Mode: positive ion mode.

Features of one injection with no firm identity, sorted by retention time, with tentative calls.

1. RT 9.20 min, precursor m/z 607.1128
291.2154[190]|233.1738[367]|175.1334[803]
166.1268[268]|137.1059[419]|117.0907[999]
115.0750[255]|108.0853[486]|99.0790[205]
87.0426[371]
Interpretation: Fragments with one fitting formula: 117.0907 C6H13O2+, 115.0750 C6H11O2+.

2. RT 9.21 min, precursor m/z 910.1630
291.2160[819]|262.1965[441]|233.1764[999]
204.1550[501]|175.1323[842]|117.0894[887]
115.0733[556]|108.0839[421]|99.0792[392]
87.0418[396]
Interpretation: Not annotated.

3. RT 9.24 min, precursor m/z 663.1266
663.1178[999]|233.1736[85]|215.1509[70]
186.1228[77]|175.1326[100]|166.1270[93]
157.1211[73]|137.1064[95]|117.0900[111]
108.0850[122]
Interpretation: Fragments with one fitting formula: 137.1064 C8H13N2+.

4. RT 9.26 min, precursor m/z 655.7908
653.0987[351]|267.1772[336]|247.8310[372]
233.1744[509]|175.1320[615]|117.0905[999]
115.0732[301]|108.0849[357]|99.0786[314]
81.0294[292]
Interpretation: No annotation.

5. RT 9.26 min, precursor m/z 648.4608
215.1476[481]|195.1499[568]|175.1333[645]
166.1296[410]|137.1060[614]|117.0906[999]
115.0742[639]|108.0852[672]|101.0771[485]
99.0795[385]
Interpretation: Not annotated.

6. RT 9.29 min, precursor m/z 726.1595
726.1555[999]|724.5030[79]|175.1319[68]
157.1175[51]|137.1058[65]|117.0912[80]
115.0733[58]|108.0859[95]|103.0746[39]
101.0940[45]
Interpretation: Fragments with one fitting formula: 117.0912 C6H13O2+.

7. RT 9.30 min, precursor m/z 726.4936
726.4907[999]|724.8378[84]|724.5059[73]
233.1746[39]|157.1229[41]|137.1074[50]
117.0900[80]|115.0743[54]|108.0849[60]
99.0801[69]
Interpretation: Fragments with one fitting formula: 137.1074 C8H13N2+, 99.0801 C6H11O+.

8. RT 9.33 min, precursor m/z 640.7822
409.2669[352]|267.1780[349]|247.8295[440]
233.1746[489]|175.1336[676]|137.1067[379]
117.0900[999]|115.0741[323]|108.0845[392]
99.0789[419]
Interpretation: Fragments with one fitting formula: 137.1067 C8H13N2+.

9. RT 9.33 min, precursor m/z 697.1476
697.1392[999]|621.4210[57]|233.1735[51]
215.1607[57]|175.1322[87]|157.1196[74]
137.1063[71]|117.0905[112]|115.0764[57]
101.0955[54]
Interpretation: Not annotated.

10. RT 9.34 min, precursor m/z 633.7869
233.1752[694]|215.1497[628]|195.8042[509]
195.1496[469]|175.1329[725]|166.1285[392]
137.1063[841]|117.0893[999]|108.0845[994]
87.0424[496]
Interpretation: Fragments with one fitting formula: 137.1063 C8H13N2+.

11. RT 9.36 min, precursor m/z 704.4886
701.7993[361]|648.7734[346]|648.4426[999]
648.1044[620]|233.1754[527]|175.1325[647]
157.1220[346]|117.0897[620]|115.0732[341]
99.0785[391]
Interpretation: Fragments with one fitting formula: 157.1220 C9H17O2+.

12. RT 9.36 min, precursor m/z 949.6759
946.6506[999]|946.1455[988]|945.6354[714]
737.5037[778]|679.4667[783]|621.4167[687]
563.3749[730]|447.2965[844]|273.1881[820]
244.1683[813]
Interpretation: Not annotated.

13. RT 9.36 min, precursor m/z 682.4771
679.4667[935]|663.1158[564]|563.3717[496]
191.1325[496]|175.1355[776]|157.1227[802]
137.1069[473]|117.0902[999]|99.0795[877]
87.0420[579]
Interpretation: Fragments with one fitting formula: 157.1227 C9H17O2+, 137.1069 C8H13N2+.

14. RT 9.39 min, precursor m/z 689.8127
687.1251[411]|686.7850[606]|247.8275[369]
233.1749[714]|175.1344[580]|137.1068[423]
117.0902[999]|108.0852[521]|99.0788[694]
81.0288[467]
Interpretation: Fragments with one fitting formula: 137.1068 C8H13N2+.

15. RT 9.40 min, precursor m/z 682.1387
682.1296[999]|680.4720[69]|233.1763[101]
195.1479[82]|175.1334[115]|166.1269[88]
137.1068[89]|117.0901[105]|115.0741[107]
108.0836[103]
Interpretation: Fragments with one fitting formula: 137.1068 C8H13N2+.

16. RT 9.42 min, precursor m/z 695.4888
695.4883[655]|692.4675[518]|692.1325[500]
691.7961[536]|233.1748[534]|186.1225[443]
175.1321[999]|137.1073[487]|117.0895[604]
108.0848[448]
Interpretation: Fragments with one fitting formula: 137.1073 C8H13N2+.

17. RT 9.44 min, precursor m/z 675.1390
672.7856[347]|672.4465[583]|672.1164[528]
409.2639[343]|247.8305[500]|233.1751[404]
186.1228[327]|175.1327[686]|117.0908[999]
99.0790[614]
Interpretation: Fragments with one fitting formula: 117.0908 C6H13O2+.

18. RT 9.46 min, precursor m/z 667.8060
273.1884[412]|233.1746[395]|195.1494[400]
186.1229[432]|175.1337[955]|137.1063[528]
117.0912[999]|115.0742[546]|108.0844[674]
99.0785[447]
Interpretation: Fragments with one fitting formula: 137.1063 C8H13N2+, 117.0912 C6H13O2+.

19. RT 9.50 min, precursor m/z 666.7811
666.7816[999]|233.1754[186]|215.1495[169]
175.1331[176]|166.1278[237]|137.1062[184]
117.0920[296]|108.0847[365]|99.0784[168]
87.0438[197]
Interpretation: Fragments with one fitting formula: 87.0438 C4H7O2+.

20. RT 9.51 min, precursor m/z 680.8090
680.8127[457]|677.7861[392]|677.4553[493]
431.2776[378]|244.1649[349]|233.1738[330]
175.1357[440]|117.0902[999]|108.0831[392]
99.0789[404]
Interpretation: Unassigned.

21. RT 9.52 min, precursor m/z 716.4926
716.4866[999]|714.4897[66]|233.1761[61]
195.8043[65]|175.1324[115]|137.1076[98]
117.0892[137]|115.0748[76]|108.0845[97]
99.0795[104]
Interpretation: Fragments with one fitting formula: 137.1076 C8H13N2+.

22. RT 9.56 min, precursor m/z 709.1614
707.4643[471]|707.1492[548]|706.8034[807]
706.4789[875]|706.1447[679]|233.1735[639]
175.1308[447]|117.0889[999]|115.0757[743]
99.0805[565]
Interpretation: Fragments with one fitting formula: 115.0757 C6H11O2+, 99.0805 C6H11O+.

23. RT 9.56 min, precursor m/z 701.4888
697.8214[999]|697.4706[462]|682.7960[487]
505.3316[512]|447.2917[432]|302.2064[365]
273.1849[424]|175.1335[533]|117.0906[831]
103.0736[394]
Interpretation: Fragments with one fitting formula: 117.0906 C6H13O2+.

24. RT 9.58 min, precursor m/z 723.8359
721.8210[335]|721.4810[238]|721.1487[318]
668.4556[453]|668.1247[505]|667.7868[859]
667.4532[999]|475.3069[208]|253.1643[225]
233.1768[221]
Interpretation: Unknown.

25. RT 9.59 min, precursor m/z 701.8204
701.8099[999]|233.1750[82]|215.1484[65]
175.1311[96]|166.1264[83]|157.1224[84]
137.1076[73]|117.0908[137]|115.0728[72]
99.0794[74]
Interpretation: Fragments with one fitting formula: 157.1224 C9H17O2+, 137.1076 C8H13N2+, 117.0908 C6H13O2+.

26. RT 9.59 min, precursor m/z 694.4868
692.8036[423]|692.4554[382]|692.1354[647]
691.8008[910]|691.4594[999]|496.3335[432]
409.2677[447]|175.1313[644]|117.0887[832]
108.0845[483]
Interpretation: Unassigned.

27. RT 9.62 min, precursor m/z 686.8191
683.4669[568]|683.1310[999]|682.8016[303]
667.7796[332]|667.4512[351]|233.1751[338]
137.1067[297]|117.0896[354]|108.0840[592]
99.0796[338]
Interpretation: Fragments with one fitting formula: 137.1067 C8H13N2+.

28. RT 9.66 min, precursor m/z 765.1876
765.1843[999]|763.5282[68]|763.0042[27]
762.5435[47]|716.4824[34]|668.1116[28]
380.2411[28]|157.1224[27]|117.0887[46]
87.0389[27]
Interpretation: Tentative composition C32H38NaO20+. This scan alone may not settle the call.

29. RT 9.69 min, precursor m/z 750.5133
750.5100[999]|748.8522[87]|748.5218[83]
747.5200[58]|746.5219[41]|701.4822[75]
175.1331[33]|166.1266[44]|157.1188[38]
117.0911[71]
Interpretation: Fragments with one fitting formula: 117.0911 C6H13O2+.

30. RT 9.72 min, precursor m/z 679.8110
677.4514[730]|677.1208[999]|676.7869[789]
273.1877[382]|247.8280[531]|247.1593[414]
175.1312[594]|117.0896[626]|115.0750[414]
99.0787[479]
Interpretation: Fragments with one fitting formula: 115.0750 C6H11O2+.
